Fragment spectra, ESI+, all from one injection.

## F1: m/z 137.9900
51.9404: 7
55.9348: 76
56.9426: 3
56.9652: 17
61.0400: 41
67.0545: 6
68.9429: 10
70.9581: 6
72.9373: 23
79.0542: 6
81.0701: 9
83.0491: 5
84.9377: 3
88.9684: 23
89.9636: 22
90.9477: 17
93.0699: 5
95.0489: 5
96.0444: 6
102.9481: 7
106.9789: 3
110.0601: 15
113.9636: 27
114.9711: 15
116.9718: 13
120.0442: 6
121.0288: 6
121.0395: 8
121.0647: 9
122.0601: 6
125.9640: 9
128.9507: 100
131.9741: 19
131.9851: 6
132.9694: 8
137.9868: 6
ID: Reads as inorganic or metal-containing ion. Elutes at 745 s.

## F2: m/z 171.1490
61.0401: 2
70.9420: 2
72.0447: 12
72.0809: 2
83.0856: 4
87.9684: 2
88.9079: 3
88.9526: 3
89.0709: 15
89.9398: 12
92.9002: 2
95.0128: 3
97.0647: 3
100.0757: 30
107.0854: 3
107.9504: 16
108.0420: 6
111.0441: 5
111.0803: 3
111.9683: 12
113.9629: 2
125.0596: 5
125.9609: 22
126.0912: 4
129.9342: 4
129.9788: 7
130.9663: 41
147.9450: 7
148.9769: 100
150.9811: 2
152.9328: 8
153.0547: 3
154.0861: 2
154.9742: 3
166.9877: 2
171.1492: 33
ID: Ion formula probably C9H19N2O+. Much of the strong signal is not assigned to this ion. Elutes at 746 s.

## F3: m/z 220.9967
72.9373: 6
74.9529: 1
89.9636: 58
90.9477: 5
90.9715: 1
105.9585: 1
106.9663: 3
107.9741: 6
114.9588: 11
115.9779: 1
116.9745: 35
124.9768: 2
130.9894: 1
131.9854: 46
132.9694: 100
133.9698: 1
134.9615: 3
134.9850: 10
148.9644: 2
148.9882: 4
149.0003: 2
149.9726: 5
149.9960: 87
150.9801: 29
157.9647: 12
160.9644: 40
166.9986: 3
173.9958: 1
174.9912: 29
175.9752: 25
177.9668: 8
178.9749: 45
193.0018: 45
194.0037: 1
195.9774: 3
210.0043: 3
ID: Reads as inorganic or metal-containing ion. Elutes at 748 s.

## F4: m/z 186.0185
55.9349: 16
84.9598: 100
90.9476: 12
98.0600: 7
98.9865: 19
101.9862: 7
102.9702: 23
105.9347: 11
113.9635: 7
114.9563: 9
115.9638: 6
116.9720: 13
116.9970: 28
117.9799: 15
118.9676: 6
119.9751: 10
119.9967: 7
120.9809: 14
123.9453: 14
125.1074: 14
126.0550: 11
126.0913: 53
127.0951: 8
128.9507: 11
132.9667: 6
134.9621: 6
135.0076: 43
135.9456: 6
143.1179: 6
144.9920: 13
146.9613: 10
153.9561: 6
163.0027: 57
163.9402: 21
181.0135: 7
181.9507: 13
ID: No confident formula. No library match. Elutes at 748 s.

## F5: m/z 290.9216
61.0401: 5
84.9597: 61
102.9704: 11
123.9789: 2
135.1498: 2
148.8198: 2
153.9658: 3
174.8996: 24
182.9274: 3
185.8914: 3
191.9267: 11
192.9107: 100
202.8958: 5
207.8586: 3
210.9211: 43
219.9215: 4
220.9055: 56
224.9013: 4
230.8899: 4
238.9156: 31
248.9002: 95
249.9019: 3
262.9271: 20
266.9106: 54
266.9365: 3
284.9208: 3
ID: Reads as inorganic or metal-containing ion. Elutes at 749 s.

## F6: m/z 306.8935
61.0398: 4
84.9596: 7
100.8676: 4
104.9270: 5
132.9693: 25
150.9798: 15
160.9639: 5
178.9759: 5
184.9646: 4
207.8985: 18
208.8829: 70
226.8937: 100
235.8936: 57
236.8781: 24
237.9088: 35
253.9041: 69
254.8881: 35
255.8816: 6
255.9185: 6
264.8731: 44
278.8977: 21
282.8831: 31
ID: Reads as inorganic or metal-containing ion. Elutes at 749 s.

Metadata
Organism or sample type: Homo sapiens
Instrument: Q Exactive
Preparation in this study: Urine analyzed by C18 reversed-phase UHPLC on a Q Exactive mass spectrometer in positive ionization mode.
Material: urine
Clinical group: healthy
Method: C18 RP-UHPLC positive mode, Q Exactive
Study: SEED Grants - - Urine
